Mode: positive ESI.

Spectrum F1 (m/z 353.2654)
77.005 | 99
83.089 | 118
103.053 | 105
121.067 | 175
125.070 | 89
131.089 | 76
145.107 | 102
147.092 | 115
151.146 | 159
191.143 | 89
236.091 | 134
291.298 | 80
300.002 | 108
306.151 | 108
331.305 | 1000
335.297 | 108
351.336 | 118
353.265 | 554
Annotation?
Ion formula C19H38NaO4+; adduct and structure open. This ion alone may not settle the call. Much of the strong signal is not assigned to this ion. RT 7.2 min.

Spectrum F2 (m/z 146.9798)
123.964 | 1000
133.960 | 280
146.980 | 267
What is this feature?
Reads as inorganic or metal-containing ion. Estimated probability 0.80. RT 7.2 min.

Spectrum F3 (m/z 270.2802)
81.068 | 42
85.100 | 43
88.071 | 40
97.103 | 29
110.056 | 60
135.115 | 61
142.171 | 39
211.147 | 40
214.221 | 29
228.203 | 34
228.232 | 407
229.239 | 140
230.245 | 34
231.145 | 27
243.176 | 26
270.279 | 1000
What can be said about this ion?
Likely formula C17H35NO ([M+H]+, ion C17H36NO+). Estimated probability 0.78. RT 7.3 min.
Fragment ions: 85.100: C6H13+; 135.115: C10H15+; 228.232: C14H30NO+ (C3H6 lost); 270.279: C17H36NO+ precursor

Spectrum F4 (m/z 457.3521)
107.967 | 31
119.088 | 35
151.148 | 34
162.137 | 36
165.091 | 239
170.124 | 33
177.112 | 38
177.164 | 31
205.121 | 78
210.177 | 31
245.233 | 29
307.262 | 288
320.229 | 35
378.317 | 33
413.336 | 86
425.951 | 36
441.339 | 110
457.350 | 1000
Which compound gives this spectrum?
Ion formula probably C26H49O6+. Estimated probability 0.57. RT 7.3 min.
Ranked candidates for C26H48O6 [M+H]+: 2-(2,4,6,10-tetrahydroxyhenicosyl)-2,3-dihydropyran-6-one, CCCCCCCCCCCC(O)CCCC(O)CC(O)CC(O)CC1CC=CC(=O)O1: 0.17; CCCCCCCCCCCC(O)CCCC(O)CC(O)CC1CC2CC(CC(=O)O2)O1: 0.09; 8-hexadecanoyloxy-6-hydroxy-7,7-dimethyl-5-oxooctanoic acid, CCCCCCCCCCCCCCCC(=O)OCC(C)(C)C(O)C(=O)CCCC(=O)O: 0.04; none of these: 0.70
Fragment ions: 151.148: C11H19+; 165.091: C10H13O2+; 205.121: C13H17O2+; 307.262: C20H35O2+; 457.350: C26H49O6+ precursor

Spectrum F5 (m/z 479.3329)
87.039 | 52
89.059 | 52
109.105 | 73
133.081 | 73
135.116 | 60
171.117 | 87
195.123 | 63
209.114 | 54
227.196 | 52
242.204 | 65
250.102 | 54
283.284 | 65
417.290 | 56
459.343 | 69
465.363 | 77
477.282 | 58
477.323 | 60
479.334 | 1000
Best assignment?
Ion formula probably C26H48NaO6+. This ion alone may not settle the call. RT 7.3 min.

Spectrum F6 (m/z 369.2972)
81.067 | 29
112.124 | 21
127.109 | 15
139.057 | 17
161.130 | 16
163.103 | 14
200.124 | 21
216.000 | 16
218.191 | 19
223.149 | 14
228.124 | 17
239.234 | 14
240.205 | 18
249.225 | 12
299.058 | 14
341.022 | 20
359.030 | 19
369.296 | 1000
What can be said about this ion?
Ion formula probably C20H42NaO4+. This ion alone may not settle the call. RT 7.3 min.

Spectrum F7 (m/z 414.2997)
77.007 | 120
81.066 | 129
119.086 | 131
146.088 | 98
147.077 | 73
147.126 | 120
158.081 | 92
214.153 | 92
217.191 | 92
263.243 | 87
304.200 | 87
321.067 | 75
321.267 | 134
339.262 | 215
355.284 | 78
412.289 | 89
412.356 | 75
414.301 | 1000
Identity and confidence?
Ion formula probably C26H40NO3+. RT 7.4 min.

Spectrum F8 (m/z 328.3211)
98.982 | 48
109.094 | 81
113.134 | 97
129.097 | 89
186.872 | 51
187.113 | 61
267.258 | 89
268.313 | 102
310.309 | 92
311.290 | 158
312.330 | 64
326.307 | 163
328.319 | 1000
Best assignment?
Ion formula C20H42NO2+; adduct and structure open. RT 7.4 min.

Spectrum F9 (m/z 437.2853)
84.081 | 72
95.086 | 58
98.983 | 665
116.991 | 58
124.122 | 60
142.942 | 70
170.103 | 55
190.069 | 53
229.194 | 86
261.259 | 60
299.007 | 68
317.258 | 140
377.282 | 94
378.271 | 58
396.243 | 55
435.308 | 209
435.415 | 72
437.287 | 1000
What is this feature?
Fragments with one fitting formula: 170.103 C6H12N5O+, 95.086 C7H11+, 84.081 C5H10N+. No confident formula. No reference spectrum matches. RT 7.4 min.

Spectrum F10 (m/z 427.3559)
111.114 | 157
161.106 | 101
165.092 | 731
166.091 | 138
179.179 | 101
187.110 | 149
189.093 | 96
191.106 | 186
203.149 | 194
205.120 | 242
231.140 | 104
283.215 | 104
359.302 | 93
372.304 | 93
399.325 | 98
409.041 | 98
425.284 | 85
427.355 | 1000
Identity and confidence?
Ion formula probably C29H47O2+. RT 7.4 min.

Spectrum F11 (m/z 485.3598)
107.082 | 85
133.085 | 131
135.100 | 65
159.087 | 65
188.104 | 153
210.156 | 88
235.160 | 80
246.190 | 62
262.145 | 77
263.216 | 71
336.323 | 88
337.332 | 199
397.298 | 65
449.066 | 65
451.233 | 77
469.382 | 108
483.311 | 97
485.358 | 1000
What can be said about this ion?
Ion formula probably C31H49O4+. This scan alone may not settle the call. RT 7.5 min.

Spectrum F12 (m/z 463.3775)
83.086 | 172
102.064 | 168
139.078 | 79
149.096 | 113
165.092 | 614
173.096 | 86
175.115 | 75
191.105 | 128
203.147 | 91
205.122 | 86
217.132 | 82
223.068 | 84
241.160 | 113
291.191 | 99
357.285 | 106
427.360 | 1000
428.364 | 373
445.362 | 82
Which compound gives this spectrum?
Ion formula probably C29H51O4+. RT 7.5 min.

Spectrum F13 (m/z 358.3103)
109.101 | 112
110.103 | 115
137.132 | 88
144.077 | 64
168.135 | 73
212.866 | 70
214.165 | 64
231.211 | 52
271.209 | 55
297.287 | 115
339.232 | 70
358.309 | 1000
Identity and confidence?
Ion formula probably C24H40NO+. This ion alone may not settle the call. RT 7.5 min.

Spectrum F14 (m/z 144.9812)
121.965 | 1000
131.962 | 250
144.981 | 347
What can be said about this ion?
Reads as inorganic or metal-containing ion. Estimated probability 0.80. RT 7.5 min.

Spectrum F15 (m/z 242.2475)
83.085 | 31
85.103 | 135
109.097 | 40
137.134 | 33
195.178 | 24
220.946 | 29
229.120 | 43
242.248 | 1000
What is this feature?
Ion formula probably C15H32NO+. RT 7.6 min.

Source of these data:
Species: Homo sapiens
Mass spectrometer: maXis impact HD
Study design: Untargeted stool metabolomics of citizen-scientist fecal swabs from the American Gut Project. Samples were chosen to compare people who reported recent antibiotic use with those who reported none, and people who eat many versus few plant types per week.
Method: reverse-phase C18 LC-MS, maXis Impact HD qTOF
Extract: 90% ethanol-water
Material: stool (fecal swab)
Title: American Gut Phase 1 - Metabolomics
Keywords: human, stool, fecal, metabolome
